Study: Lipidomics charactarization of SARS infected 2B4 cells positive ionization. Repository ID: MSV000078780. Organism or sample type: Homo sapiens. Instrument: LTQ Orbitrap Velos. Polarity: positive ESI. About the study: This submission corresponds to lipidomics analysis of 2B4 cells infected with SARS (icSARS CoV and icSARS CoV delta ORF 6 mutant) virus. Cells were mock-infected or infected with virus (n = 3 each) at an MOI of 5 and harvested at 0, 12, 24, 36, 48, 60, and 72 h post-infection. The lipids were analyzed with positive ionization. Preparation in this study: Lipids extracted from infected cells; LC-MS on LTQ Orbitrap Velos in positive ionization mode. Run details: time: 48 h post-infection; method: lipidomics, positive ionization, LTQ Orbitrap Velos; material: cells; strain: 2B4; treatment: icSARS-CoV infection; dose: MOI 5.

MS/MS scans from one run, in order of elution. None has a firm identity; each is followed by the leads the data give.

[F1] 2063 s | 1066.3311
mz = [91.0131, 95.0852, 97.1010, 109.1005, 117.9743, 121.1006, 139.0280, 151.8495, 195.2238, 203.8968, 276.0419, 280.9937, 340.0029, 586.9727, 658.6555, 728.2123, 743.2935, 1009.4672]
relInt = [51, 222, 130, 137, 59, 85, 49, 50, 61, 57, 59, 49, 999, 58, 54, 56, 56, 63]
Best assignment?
Low-mass fragments fit 121.1006 C9H13+, 109.1005 C8H13+, 97.1010 C7H13+, 95.0852 C7H11+.

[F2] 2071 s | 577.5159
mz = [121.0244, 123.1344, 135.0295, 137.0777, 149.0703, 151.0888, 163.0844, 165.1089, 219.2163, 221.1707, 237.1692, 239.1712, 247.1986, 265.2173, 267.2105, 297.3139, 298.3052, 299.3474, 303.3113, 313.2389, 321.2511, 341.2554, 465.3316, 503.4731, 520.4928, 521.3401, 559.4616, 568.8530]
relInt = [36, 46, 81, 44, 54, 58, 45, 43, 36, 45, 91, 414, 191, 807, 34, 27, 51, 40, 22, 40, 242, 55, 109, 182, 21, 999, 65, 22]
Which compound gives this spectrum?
Ion formula probably C37H69O4+. A better scan would help confirm this.

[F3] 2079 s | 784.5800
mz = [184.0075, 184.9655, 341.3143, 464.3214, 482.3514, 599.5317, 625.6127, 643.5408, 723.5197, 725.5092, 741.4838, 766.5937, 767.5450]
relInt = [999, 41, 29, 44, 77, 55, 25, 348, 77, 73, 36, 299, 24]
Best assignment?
Ion formula probably C44H83NO8P+.

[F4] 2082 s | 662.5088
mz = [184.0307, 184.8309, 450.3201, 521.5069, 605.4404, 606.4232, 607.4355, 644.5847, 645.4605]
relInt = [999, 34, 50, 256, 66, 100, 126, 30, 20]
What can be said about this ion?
Ion formula probably C36H73NO7P+. A better scan would help confirm this. (p = 0.70)

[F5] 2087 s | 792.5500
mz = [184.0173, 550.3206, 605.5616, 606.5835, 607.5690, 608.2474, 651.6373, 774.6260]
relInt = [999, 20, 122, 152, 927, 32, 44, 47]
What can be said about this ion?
Ion formula probably C45H79NO8P+. A better scan would help confirm this.

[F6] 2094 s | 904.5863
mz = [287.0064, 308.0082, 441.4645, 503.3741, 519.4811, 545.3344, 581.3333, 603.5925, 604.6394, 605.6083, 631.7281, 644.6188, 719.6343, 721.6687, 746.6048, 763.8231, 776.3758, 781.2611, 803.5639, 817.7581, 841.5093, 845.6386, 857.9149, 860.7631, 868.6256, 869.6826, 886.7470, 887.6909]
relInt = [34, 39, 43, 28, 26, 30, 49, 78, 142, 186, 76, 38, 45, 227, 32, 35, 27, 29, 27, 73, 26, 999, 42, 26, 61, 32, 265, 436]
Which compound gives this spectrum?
Ion formula probably C47H87NO13P+. Some main peaks are unassigned, so the spectrum may be mixed.

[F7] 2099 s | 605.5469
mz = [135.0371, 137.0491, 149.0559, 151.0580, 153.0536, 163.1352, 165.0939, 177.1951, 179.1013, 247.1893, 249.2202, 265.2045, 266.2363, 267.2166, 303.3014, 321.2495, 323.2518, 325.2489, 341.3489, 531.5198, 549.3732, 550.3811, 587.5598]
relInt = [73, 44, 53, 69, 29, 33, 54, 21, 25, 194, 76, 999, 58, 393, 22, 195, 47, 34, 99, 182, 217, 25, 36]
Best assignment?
The ion is C39H73O4+. A better scan would help confirm this.

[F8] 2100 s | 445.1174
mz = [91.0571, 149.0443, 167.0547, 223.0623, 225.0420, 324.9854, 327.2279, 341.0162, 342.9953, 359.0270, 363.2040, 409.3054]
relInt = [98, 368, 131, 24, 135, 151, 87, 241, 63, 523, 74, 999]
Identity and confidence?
Likely siloxane background ion. (p = 0.95)

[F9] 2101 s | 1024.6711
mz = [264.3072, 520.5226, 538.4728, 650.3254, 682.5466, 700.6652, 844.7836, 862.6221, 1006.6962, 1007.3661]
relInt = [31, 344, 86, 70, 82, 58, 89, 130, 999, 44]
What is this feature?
Ion formula probably C52H98NO18+. A better scan would help confirm this. Some main peaks are unassigned, so the spectrum may be mixed.

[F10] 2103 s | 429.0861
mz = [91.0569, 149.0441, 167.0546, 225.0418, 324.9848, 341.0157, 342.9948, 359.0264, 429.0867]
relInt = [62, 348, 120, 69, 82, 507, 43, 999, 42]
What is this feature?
Likely siloxane background ion. (p = 0.95)

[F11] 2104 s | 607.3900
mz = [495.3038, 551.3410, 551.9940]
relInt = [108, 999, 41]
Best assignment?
Ion formula probably C38H56O4P+. A better scan would help confirm this.

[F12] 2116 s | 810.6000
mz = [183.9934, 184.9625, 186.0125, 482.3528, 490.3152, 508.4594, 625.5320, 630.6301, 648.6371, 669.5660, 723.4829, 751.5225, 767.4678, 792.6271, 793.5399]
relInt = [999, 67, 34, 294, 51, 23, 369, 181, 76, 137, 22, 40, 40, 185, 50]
annotation = ["", "", "", "", "", "", "C45H69O+", "", "", "", "", "C43H76O8P+ (loss of C3H9N)", "", "", ""]
Identity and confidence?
A weak lead: PC 38:4, C46H84NO8P, [M+H]+. A better scan would help confirm this. (p = 0.60)

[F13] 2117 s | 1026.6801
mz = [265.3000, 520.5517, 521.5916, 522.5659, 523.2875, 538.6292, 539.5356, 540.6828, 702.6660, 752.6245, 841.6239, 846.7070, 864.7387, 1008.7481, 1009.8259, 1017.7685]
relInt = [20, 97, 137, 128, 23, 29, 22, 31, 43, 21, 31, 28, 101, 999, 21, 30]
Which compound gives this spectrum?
Ion formula probably C52H98NO18+. The selected precursor is its M+2 isotope peak.

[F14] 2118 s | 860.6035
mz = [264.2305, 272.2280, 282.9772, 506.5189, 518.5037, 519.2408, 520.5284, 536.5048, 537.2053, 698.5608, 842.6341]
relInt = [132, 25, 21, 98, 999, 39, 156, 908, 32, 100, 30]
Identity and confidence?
C46H86NO13+; most likely C46H85NO13 as [M+H]+. No structure assigned.

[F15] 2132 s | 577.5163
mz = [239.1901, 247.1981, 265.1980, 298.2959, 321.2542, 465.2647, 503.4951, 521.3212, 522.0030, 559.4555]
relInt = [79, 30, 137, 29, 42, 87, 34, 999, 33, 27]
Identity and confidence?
Ion formula probably C37H69O4+. A better scan would help confirm this. Some main peaks are unassigned, so the spectrum may be mixed.

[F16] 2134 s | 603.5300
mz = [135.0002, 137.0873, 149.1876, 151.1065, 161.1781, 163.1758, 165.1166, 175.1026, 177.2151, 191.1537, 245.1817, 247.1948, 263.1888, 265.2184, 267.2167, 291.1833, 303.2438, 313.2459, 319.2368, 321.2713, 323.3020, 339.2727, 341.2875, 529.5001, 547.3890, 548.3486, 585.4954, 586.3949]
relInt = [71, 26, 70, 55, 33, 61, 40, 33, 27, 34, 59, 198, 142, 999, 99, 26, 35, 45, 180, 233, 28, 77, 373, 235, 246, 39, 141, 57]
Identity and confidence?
The ion is C39H71O4+. A better scan would help confirm this.

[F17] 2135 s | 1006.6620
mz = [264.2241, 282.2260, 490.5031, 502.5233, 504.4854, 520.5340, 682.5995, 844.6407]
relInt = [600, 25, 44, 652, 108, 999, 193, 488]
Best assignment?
The ion is C52H96NO17+. A better scan would help confirm this. Some main peaks are unassigned, so the spectrum may be mixed.

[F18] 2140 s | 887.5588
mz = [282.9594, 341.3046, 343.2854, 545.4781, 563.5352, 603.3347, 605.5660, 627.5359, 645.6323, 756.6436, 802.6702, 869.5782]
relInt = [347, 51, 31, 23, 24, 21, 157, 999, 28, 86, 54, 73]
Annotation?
Ion formula probably C47H84O13P+. A better scan would help confirm this.

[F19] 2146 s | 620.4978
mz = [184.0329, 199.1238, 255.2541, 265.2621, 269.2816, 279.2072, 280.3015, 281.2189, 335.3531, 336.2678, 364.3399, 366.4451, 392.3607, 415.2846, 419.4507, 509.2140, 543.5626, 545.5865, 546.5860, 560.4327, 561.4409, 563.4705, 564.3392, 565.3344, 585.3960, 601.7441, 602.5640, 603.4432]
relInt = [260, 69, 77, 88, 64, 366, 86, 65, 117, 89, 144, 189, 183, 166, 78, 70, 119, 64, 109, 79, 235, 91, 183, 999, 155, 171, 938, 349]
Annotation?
Ion formula probably C34H71NO6P+.
